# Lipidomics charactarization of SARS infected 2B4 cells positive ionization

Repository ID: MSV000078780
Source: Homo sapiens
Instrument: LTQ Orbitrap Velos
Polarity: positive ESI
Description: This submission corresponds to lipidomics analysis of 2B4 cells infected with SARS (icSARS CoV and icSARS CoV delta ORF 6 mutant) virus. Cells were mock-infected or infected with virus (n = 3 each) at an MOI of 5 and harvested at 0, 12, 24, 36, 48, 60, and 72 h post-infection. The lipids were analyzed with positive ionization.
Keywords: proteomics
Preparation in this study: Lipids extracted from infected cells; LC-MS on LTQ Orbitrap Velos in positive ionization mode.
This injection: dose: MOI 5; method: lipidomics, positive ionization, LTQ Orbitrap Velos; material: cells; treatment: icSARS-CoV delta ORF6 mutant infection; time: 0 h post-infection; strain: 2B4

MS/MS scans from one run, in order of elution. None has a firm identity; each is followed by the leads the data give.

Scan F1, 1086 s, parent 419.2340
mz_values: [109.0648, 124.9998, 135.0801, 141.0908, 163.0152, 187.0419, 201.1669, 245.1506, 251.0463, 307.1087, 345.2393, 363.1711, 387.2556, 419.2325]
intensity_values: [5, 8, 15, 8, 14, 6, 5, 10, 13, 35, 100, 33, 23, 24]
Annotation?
Best ion formula, uncertain: C24H36O4P+. May be an in-source fragment.

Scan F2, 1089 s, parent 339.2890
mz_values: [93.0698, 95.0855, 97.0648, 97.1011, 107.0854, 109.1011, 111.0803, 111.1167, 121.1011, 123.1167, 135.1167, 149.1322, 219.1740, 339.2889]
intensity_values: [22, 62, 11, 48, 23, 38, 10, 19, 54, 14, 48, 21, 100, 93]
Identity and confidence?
Composition C21H39O3+; not identified further.
Peak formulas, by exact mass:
m/z 93.0698 C7H9+
m/z 95.0855 C7H11+
m/z 97.0648 C6H9O+
m/z 97.1011 C7H13+
m/z 107.0854 C8H11+
m/z 109.1011 C8H13+
m/z 111.0803 C7H11O+
m/z 111.1167 C8H15+
m/z 121.1011 C9H13+
m/z 123.1167 C9H15+
m/z 135.1167 C10H15+
m/z 149.1322 C11H17+
m/z 339.2889 C21H39O3+ (precursor)

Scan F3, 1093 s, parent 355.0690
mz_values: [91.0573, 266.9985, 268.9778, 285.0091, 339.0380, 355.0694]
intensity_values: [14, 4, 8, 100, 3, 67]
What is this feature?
Reads as siloxane background ion.

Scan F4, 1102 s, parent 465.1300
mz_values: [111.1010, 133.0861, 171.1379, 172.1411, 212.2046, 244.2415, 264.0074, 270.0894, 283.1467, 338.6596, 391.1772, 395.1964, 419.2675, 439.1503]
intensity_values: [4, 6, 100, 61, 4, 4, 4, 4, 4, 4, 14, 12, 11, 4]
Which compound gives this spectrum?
By mass alone: 171.1379 C10H19O2+, 133.0861 C6H13O3+.

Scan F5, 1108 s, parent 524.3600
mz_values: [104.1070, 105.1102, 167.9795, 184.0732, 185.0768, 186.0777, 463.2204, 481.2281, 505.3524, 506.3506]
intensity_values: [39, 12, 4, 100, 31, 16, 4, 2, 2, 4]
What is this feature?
Composition C26H53NO7P+; not identified further. Class: Glycerophospholipids. What was isolated is the M+2 isotope of that ion.

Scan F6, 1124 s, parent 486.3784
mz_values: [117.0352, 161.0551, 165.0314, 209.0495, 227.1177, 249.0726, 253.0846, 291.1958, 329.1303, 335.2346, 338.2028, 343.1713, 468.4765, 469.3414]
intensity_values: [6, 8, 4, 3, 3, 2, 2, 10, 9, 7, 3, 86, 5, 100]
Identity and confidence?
Best ion formula, uncertain: C27H52NO6+. This scan alone may not settle the call.

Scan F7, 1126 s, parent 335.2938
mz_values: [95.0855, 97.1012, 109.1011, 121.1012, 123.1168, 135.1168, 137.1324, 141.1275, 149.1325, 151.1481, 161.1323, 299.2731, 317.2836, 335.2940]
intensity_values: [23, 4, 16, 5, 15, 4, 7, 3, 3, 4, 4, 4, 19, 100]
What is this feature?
Likely formula C22H38O2 ([M+H]+, ion C22H39O2+). Class: Fatty Acyls.
Peak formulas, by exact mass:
m/z 95.0855 C7H11+
m/z 97.1012 C7H13+
m/z 109.1011 C8H13+
m/z 121.1012 C9H13+
m/z 123.1168 C9H15+
m/z 135.1168 C10H15+
m/z 137.1324 C10H17+
m/z 141.1275 C9H17O+
m/z 149.1325 C11H17+
m/z 151.1481 C11H19+
m/z 161.1323 C12H17+
m/z 299.2731 C22H35+ (2 H2O lost)
m/z 317.2836 C22H37O+ (H2O lost)
m/z 335.2940 C22H39O2+ (precursor)

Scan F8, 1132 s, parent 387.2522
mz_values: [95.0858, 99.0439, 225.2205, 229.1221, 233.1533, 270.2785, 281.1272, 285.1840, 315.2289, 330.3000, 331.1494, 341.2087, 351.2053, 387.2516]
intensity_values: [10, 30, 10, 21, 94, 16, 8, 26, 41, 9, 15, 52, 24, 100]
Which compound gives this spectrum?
Best ion formula, uncertain: C24H35O4+.
Peak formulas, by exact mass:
m/z 95.0858 C7H11+
m/z 99.0439 C5H7O2+
m/z 225.2205 C15H29O+
m/z 229.1221 C15H17O2+
m/z 233.1533 C15H21O2+
m/z 285.1840 C19H25O2+
m/z 387.2516 C24H35O4+ (precursor)

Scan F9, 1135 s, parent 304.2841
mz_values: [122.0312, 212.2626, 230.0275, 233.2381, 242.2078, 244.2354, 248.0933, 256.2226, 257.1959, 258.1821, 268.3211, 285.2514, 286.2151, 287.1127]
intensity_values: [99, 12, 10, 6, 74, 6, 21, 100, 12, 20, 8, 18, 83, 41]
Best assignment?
Best ion formula, uncertain: C17H38NO3+. This scan alone may not settle the call. Much of the strong signal is not assigned to this ion.

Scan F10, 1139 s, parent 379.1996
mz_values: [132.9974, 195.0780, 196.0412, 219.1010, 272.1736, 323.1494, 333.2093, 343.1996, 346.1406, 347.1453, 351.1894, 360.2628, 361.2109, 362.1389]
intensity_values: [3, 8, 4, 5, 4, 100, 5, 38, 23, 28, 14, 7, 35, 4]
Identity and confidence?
Best ion formula, uncertain: C20H33ClNaO3+. This ion alone may not settle the call. Much of the strong signal is not assigned to this ion.

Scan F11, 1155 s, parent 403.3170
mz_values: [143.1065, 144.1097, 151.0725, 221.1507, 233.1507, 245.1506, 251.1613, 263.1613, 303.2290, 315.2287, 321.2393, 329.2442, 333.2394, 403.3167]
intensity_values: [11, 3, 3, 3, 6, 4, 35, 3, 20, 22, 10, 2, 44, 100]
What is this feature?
By mass alone: 143.1065 C8H15O2+. Tentative formulas, best first: C24H44NaO3+, score 0.09.

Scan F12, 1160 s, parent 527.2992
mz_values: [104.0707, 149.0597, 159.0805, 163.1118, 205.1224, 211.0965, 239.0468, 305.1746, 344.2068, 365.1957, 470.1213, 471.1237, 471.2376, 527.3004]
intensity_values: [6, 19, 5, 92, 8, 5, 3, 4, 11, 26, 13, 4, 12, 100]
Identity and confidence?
Likely formula C31H42O7 ([M+H]+, ion C31H43O7+).
Peak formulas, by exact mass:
m/z 149.0597 C9H9O2+
m/z 159.0805 C11H11O+
m/z 163.1118 C11H15O+
m/z 205.1224 C13H17O2+
m/z 211.0965 C11H15O4+
m/z 305.1746 C18H25O4+
m/z 365.1957 C20H29O6+
m/z 471.2376 C27H35O7+ (C4H8 lost)
m/z 527.3004 C31H43O7+ (precursor)
Candidates, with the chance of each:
CC(C)(C)c1cc(CCC(=O)OCC2(COC(=O)CCc3ccc(O)c(C(C)(C)C)c3)COC2)ccc1O as [M+H]+ (in silico) (17%)
CC(C)(C)c1cc(CCC(=O)OCC(CO)(CO)COC(=O)CCc2ccc(O)c(C(C)(C)C)c2)ccc1O as [M+H-H2O]+ (10%)
not listed (73%)

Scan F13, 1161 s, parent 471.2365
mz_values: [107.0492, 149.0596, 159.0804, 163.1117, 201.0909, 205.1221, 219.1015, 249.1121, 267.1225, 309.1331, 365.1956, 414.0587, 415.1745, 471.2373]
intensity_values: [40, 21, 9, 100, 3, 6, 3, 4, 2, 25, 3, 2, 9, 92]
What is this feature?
Likely formula C27H34O7 ([M+H]+, ion C27H35O7+).
Peak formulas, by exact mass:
m/z 107.0492 C7H7O+
m/z 149.0596 C9H9O2+
m/z 159.0804 C11H11O+
m/z 163.1117 C11H15O+
m/z 205.1221 C13H17O2+
m/z 249.1121 C14H17O4+
m/z 309.1331 C16H21O6+
m/z 415.1745 C23H27O7+ (C4H8 lost)
m/z 471.2373 C27H35O7+ (precursor)
Candidates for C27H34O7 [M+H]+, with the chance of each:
CC(C)(C)c1cc(CCC(=O)OCC2(COC(=O)CCc3ccc(O)cc3)COC2)ccc1O (in silico) (17%)
not listed (83%)

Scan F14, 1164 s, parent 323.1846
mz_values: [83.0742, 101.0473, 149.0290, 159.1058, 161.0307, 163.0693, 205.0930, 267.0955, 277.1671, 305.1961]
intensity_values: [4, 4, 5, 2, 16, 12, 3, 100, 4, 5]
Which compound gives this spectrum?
Best ion formula, uncertain: C18H27O5+. This scan alone may not settle the call. Much of the strong signal is not assigned to this ion.

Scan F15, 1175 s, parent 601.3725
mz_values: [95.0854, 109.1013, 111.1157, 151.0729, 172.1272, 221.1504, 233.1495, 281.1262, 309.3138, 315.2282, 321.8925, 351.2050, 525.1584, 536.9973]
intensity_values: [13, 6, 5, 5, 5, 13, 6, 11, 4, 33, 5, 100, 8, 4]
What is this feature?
By mass alone: 109.1013 C8H13+, 95.0854 C7H11+.

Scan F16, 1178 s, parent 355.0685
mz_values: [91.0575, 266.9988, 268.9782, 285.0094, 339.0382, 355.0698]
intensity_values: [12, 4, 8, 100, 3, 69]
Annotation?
Reads as siloxane background ion.

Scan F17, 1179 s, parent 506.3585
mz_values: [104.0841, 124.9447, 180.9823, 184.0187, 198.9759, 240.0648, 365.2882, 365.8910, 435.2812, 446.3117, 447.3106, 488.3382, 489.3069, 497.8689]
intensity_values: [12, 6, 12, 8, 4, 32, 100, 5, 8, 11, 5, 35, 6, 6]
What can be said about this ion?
Composition C26H53NO6P+; not identified further. This scan alone may not settle the call.

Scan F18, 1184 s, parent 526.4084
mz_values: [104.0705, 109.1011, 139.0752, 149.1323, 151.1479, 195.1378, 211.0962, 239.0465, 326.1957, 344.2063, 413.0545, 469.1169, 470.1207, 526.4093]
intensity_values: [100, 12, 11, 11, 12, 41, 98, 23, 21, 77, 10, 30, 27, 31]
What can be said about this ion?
By mass alone: 151.1479 C11H19+, 149.1323 C11H17+, 109.1011 C8H13+, 104.0705 C4H10NO2+. Tentative formulas, best first: C30H56NO6+, score 0.29.

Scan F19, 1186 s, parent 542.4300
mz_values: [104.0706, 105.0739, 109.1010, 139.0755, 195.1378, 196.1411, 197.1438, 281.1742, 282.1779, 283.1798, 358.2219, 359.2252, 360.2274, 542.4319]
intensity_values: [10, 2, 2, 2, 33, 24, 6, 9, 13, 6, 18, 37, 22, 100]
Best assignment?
By mass alone: 109.1010 C8H13+, 104.0706 C4H10NO2+.

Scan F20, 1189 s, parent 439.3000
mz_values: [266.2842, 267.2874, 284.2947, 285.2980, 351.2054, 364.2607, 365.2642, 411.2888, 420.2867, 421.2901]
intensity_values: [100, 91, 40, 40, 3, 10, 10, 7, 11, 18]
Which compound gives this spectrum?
Likely the lipid LPE O-16:1 (C21H44NO6P, [M+H]+). What was isolated is the M+1 isotope of that ion.

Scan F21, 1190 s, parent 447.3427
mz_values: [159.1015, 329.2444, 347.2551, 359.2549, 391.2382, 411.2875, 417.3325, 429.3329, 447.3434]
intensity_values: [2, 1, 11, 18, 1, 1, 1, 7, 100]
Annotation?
Best ion formula, uncertain: C26H48NaO4+. This scan alone may not settle the call.
Peak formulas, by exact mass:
m/z 159.1015 C8H15O3+
m/z 329.2444 C20H34NaO2+
m/z 347.2551 C20H36NaO3+
m/z 359.2549 C21H36NaO3+ (C5H12O lost)
m/z 417.3325 C25H46NaO3+ (CH2O lost)
m/z 429.3329 C26H46NaO3+ (H2O lost)
m/z 447.3434 C26H48NaO4+ (precursor)
Candidates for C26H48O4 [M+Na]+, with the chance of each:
DINCH, CC(C)CCCCCCOC(=O)C1CCCCC1C(=O)OCCCCCCC(C)C (10%)
not listed (90%)

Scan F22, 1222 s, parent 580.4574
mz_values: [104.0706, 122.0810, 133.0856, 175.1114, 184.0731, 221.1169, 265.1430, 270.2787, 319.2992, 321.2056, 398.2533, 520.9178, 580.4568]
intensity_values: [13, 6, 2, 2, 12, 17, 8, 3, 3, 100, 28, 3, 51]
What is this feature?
Tentative formulas, best first: C34H62NO6+, score 0.51. Under C34H62NO6+: main product ions: 398.2533 C21H36NO6+, 321.2056 C19H29O4+, 265.1430 C15H21O4+, 221.1169 C13H17O3+.

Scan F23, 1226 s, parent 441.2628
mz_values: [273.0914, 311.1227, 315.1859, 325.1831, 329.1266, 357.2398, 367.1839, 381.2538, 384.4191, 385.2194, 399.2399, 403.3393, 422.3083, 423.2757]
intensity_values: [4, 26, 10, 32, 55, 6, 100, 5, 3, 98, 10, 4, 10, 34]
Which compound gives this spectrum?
Composition C27H37O5+; not identified further. This scan alone may not settle the call. Much of the strong signal is not assigned to this ion.

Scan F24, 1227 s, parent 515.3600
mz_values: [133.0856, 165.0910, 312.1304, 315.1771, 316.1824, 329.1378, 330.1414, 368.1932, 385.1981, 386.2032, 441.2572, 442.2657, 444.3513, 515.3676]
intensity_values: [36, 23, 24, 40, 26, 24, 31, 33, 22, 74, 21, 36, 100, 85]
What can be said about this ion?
Unknown.

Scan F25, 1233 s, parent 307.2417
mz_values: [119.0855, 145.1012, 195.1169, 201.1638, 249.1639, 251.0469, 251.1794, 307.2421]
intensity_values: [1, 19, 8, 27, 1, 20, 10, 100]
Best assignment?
Mass differences fit C4H8 to 251.1794. By mass alone: 145.1012 C11H13+.

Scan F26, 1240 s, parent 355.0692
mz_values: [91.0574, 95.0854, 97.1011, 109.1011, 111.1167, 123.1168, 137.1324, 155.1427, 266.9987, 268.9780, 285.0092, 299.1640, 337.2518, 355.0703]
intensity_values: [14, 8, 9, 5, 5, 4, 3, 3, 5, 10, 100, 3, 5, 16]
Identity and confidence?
Reads as siloxane background ion.

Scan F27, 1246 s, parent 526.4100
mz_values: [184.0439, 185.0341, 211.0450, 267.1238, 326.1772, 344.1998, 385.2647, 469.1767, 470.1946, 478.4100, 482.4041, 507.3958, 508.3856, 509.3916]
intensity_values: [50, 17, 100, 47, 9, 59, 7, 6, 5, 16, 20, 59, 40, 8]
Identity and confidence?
Best ion formula, uncertain: C30H56NO6+. This scan alone may not settle the call. Much of the strong signal is not assigned to this ion.

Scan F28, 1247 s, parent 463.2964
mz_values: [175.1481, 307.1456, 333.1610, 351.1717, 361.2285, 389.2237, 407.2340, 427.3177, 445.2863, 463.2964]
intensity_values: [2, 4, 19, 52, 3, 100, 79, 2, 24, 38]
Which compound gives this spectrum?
Mass differences fit H2O to 445.2863, C4H8 to 407.2340. Tentative formulas, best first: C27H44O4P+, score 0.57; C32H40NaO+, score 0.08. If right, neutral C27H43O4P, [M+H]+. Under C27H44O4P+: assigned ions: 445.2863 C27H42O3P+, 407.2340 C23H36O4P+, 389.2237 C23H34O3P+, 351.1717 C19H28O4P+, 333.1610 C19H26O3P+.

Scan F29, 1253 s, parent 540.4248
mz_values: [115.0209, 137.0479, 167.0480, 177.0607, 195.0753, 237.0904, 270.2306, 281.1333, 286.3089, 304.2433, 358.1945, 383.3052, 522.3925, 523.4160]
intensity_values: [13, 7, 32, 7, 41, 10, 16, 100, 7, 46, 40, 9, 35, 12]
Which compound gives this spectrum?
Best ion formula, uncertain: C31H58NO6+.
